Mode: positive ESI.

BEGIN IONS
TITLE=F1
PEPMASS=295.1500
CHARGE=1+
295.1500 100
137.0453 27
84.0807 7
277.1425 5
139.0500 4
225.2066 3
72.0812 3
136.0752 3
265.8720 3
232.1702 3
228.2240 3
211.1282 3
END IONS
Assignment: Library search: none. Tentative formulas, best first: C12H19N6O3+ (54% of fragment height). The first would be C12H18N6O3 as [M+H]+. Assuming C12H19N6O3+: assigned ions: 137.0453 C5H5N4O+, 136.0752 C8H10NO+, 84.0807 C5H10N+, 72.0812 C4H10N+. RT 3.0 min.

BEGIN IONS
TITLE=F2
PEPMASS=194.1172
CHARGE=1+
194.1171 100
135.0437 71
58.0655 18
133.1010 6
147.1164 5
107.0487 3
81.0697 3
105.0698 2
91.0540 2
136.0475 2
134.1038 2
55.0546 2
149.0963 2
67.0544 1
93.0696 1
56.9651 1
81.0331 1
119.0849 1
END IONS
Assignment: [M]+ of C11H16NO2; a weak lead is (4-carboxyphenyl)methyl-trimethylazanium, C[N+](C)(C)Cc1ccc(C(=O)O)cc1 or something close to it. RT 3.0 min.
Structure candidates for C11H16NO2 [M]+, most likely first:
0.48 (4-carboxyphenyl)methyl-trimethylazanium, C[N+](C)(C)Cc1ccc(C(=O)O)cc1
0.06 (3-carboxyphenyl)methyl-trimethylazanium, C[N+](C)(C)Cc1cccc(C(=O)O)c1
0.46 other
Fragment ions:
194.1171 = C11H16NO2+ precursor
135.0437 = C8H7O2+
133.1010 = C10H13+
107.0487 = C7H7O+
58.0655 = C3H8N+

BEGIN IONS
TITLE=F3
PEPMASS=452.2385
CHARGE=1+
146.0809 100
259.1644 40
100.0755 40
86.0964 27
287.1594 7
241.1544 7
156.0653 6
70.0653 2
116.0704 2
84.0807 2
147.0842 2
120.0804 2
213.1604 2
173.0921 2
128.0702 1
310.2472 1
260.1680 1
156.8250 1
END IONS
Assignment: Likely formula C22H33N3O7 ([M+H]+, ion C22H34N3O7+). RT 3.0 min.
Fragment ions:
287.1594 = C13H23N2O5+
259.1644 = C12H23N2O4+
241.1544 = C12H21N2O3+
156.0653 = C7H10NO3+
146.0809 = C6H12NO3+
100.0755 = C5H10NO+
86.0964 = C5H12N+

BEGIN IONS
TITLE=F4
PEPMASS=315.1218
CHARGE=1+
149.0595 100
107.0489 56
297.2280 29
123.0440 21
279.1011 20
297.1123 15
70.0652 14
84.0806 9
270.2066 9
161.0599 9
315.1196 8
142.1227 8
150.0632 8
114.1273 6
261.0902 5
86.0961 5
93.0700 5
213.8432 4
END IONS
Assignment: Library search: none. No confident formula. Precursor loses H2O to 297.1123, 2 H2O to 279.1011. Fragments with one fitting formula: 142.1227 C8H16NO+, 123.0440 C7H7O2+, 114.1273 C7H16N+, 107.0489 C7H7O+, 93.0700 C7H9+, 86.0961 C5H12N+, 84.0806 C5H10N+, 70.0652 C4H8N+. RT 3.0 min.

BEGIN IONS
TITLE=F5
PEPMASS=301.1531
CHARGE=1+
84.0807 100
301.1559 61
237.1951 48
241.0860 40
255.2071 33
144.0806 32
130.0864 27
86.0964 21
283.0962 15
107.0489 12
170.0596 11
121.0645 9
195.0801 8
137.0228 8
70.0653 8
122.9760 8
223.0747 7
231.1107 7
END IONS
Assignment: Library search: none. No confident formula. Fragments with one fitting formula: 144.0806 C10H10N+, 130.0864 C6H12NO2+, 121.0645 C8H9O+, 107.0489 C7H7O+, 86.0964 C5H12N+, 84.0807 C5H10N+, 70.0653 C4H8N+. RT 3.0 min.

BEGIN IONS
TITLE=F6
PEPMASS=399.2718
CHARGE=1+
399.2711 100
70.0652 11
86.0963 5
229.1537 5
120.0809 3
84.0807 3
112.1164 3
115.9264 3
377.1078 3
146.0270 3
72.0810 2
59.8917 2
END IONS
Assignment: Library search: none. No confident formula. Fragments with one fitting formula: 120.0809 C8H10N+, 86.0963 C5H12N+, 84.0807 C5H10N+, 72.0810 C4H10N+, 70.0652 C4H8N+. RT 3.0 min.

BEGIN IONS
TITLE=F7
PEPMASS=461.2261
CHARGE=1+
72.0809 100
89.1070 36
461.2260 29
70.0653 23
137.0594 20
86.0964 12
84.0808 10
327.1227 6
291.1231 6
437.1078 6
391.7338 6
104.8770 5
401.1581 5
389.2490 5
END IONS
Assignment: Tentative composition C24H33N2O7+. This ion alone may not settle the call. RT 3.0 min.
Fragment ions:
461.2260 = C24H33N2O7+ precursor
401.1581 = C22H25O7+
327.1227 = C19H19O5+
291.1231 = C16H19O5+
137.0594 = C8H9O2+
89.1070 = C4H13N2+
86.0964 = C5H12N+
84.0808 = C5H10N+
72.0809 = C4H10N+
70.0653 = C4H8N+

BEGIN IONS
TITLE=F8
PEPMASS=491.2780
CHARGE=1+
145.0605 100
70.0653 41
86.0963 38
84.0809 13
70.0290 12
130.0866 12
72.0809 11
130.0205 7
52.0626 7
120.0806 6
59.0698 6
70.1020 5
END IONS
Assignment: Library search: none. No confident formula. Fragments with one fitting formula: 145.0605 C5H9N2O3+, 130.0866 C6H12NO2+, 120.0806 C8H10N+, 86.0963 C5H12N+, 84.0809 C5H10N+, 72.0809 C4H10N+, 70.0653 C4H8N+, 70.0290 C3H4NO+. RT 3.1 min.

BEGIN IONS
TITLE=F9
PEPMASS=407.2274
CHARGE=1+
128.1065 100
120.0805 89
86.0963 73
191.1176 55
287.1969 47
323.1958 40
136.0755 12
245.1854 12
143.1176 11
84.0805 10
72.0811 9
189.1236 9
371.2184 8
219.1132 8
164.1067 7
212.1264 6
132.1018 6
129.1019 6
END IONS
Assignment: Likely formula C20H30N4O5 ([M+H]+, ion C20H31N4O5+). RT 3.1 min.
Fragment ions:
323.1958 = C17H27N2O4+
287.1969 = C14H27N2O4+
245.1854 = C12H25N2O3+
219.1132 = C12H15N2O2+
191.1176 = C11H15N2O+
189.1236 = C8H17N2O3+
164.1067 = C10H14NO+
143.1176 = C7H15N2O+
136.0755 = C8H10NO+
132.1018 = C6H14NO2+
129.1019 = C6H13N2O+
128.1065 = C7H14NO+
120.0805 = C8H10N+
86.0963 = C5H12N+
84.0805 = C5H10N+
72.0811 = C4H10N+

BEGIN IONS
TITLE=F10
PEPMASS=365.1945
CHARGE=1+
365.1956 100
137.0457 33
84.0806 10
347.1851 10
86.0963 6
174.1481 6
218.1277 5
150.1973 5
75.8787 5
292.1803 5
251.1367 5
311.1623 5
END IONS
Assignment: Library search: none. No confident formula. Precursor loses H2O to 347.1851, 3 H2O to 311.1623. Fragments with one fitting formula: 137.0457 C5H5N4O+, 86.0963 C5H12N+, 84.0806 C5H10N+. RT 3.1 min.

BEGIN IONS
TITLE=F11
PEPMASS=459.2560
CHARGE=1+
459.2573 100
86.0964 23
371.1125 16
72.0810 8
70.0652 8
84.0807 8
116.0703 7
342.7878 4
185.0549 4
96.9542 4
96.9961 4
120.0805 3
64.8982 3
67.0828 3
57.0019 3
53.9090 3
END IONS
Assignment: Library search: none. No confident formula. Fragments with one fitting formula: 120.0805 C8H10N+, 116.0703 C5H10NO2+, 86.0964 C5H12N+, 84.0807 C5H10N+, 72.0810 C4H10N+, 70.0652 C4H8N+. RT 3.1 min.

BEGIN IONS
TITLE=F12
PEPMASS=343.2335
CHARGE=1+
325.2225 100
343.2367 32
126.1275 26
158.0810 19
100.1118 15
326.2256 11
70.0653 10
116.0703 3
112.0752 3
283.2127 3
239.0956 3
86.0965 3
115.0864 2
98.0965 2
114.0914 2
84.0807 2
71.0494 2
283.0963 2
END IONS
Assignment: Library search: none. Tentative formulas, best first: C16H31N4O4+ (88% of fragment height). The first would be C16H30N4O4 as [M+H]+. Assuming C16H31N4O4+: main product ions: 325.2225 C16H29N4O3+, 158.0810 C7H12NO3+, 126.1275 C8H16N+, 100.1118 C6H14N+, 70.0653 C4H8N+. Precursor loses H2O to 325.2225. RT 3.1 min.

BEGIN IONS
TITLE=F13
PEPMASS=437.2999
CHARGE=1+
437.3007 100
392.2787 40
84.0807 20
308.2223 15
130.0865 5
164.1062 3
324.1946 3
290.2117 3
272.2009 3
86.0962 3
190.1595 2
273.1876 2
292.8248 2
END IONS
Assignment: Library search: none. Tentative formulas, best first: C24H41N2O5+ (90% of fragment height). The first would be C24H40N2O5 as [M+H]+. Assuming C24H41N2O5+: fragments: 392.2787 C23H38NO4+, 324.1946 C21H26NO2+, 308.2223 C18H30NO3+, 290.2117 C18H28NO2+, 272.2009 C18H26NO+, 190.1595 C13H20N+, 164.1062 C10H14NO+, 130.0865 C6H12NO2+, 86.0962 C5H12N+, 84.0807 C5H10N+. Precursor loses CH3NO to 392.2787. RT 3.1 min.

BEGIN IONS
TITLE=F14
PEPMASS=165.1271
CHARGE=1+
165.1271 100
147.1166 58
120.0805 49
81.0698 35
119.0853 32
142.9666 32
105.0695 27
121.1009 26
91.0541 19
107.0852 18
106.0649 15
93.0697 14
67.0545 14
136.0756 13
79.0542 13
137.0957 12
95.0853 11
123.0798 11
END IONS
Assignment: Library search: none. No confident formula. Precursor loses H2O to 147.1166, C2H4 to 137.0957, C3H6 to 123.0798, C2H6O to 119.0853. Fragments with one fitting formula: 147.1166 C11H15+, 137.0957 C9H13O+, 121.1009 C9H13+, 120.0805 C8H10N+, 119.0853 C9H11+, 107.0852 C8H11+, 106.0649 C7H8N+, 105.0695 C8H9+, 95.0853 C7H11+, 93.0697 C7H9+, 91.0541 C7H7+, 81.0698 C6H9+, 79.0542 C6H7+, 67.0545 C5H7+. RT 3.1 min.

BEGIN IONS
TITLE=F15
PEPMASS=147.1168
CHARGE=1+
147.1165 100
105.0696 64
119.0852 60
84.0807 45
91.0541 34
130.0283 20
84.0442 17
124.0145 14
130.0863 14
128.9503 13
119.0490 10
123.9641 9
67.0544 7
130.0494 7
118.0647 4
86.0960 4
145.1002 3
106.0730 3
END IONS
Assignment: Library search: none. No confident formula. Precursor loses C2H4 to 119.0852, C3H6 to 105.0696, C4H8 to 91.0541. Fragments with one fitting formula: 119.0852 C9H11+, 105.0696 C8H9+, 91.0541 C7H7+, 67.0544 C5H7+. RT 3.1 min.

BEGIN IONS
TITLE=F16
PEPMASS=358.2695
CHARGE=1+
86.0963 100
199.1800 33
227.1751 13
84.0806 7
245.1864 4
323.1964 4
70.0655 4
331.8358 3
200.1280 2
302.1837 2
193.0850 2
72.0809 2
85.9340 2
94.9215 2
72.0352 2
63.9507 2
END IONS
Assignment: Likely formula C18H35N3O4 ([M+H]+, ion C18H36N3O4+). RT 3.2 min.
Structure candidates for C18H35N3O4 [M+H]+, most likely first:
0.15 Leu-leu-leu, CC(C)CC(N)C(=O)NC(CC(C)C)C(=O)NC(CC(C)C)C(=O)O
0.04 Ile-Ile-Ile, CCC(C)C(N)C(=O)NC(C(=O)NC(C(=O)O)C(C)CC)C(C)CC
0.81 other
Fragment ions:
245.1864 = C12H25N2O3+
227.1751 = C12H23N2O2+
199.1800 = C11H23N2O+
86.0963 = C5H12N+
84.0806 = C5H10N+

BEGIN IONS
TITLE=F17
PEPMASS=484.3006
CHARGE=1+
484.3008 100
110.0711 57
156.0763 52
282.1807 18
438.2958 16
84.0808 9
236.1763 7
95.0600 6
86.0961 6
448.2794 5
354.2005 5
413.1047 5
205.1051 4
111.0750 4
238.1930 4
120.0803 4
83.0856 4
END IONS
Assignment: Tentative composition C24H42N3O7+. RT 3.2 min.
Fragment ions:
484.3008 = C24H42N3O7+ precursor
448.2794 = C24H38N3O5+
438.2958 = C23H40N3O5+
354.2005 = C17H28N3O5+
282.1807 = C14H24N3O3+
156.0763 = C6H10N3O2+
120.0803 = C8H10N+
110.0711 = C5H8N3+
95.0600 = C5H7N2+
86.0961 = C5H12N+
84.0808 = C5H10N+
83.0856 = C6H11+

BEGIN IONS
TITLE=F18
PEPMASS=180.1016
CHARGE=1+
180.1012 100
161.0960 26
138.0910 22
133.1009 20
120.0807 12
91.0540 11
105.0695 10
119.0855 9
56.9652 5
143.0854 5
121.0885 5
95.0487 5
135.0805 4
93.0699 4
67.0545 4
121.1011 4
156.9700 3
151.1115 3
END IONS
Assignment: Ion formula C10H14NO2+; adduct and structure open. RT 3.2 min.
Fragment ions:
180.1012 = C10H14NO2+ precursor
138.0910 = C8H12NO+
135.0805 = C9H11O+
121.1011 = C9H13+
121.0885 = C8H11N+•
120.0807 = C8H10N+
119.0855 = C9H11+
105.0695 = C8H9+
95.0487 = C6H7O+
93.0699 = C7H9+
91.0540 = C7H7+
67.0545 = C5H7+

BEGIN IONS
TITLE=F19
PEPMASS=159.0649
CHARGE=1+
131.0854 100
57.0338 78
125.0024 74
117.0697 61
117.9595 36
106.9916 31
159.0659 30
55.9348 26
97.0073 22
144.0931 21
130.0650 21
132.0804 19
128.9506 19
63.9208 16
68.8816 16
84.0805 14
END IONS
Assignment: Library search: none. No confident formula. Fragments with one fitting formula: 57.0338 C3H5O+. RT 3.2 min.

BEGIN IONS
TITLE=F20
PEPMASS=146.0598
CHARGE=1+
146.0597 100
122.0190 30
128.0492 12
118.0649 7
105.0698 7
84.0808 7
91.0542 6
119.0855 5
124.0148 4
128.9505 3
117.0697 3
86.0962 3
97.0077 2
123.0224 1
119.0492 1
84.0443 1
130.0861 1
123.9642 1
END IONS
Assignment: Ion formula C9H8NO+; adduct and structure open. RT 3.2 min.

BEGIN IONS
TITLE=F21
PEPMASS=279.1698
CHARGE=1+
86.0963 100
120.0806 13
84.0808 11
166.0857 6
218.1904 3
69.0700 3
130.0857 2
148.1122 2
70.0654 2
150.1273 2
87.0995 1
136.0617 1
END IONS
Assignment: [M+H]+ of C15H22N2O3; a weak lead is H-Ile-Phe, CCC(C)C(N)C(=O)NC(Cc1ccccc1)C(=O)O or something close to it. Likely class: Carboxylic acids and derivatives. RT 3.2 min.
Structure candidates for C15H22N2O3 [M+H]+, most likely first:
0.15 H-Ile-Phe, CCC(C)C(N)C(=O)NC(Cc1ccccc1)C(=O)O
0.04 H-Leu-Phe-OH, CC(C)CC(N)C(=O)NC(Cc1ccccc1)C(=O)O
0.81 other
Fragment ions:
166.0857 = C9H12NO2+
120.0806 = C8H10N+
86.0963 = C5H12N+
84.0808 = C5H10N+

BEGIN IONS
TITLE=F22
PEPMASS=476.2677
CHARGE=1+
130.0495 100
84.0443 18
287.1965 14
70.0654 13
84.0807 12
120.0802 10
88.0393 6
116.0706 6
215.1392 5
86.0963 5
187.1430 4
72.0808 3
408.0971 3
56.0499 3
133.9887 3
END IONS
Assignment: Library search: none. No confident formula. Fragments with one fitting formula: 130.0495 C5H8NO3+, 120.0802 C8H10N+, 116.0706 C5H10NO2+, 88.0393 C3H6NO2+, 84.0807 C5H10N+, 84.0443 C4H6NO+, 70.0654 C4H8N+. RT 3.2 min.

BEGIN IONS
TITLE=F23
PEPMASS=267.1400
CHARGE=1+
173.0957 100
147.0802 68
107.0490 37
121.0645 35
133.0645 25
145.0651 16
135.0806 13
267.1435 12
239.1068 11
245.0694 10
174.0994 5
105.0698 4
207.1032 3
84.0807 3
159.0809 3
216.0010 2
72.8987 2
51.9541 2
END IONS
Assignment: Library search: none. Tentative formulas, best first: C15H23O2S+ (72% of fragment height). Assuming C15H23O2S+: fragment formulas: 173.0957 C12H13O+, 147.0802 C10H11O+, 145.0651 C10H9O+, 135.0806 C9H11O+, 133.0645 C9H9O+, 121.0645 C8H9O+, 107.0490 C7H7O+, 105.0698 C8H9+. RT 3.2 min.

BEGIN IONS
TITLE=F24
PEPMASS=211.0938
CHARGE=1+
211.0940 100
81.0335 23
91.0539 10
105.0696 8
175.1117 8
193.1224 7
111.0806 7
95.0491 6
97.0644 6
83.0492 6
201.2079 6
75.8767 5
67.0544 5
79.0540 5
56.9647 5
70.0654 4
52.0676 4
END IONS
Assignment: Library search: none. No confident formula. Fragments with one fitting formula: 111.0806 C7H11O+, 97.0644 C6H9O+, 83.0492 C5H7O+, 67.0544 C5H7+. RT 3.2 min.

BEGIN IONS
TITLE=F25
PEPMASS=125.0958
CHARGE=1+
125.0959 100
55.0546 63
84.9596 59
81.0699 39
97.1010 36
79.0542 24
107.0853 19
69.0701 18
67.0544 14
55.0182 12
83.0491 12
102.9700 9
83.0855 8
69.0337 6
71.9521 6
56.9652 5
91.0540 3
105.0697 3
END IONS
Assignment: Likely formula C8H12O ([M+H]+, ion C8H13O+). RT 3.2 min.
Fragment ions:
125.0959 = C8H13O+ precursor
107.0853 = C8H11+
97.1010 = C7H13+
91.0540 = C7H7+
83.0855 = C6H11+
83.0491 = C5H7O+
81.0699 = C6H9+
79.0542 = C6H7+
69.0701 = C5H9+
69.0337 = C4H5O+
67.0544 = C5H7+
55.0546 = C4H7+
55.0182 = C3H3O+

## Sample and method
Sample origin: Mus musculus
MS platform: Q Exactive
Latitude and longitude as deposited: 42.06 N, 87.67 W
Method: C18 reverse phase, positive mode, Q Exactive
Strain: C57BL/6N
Material: stool
Treatment: BBS (control)
Extract: methanol-water (1:1)
Time: necropsy
Sleep: ad libitum
Title: ONR Primary - Stool
Tags: sleep, GNPS, ONR, Stool, Metabolomics
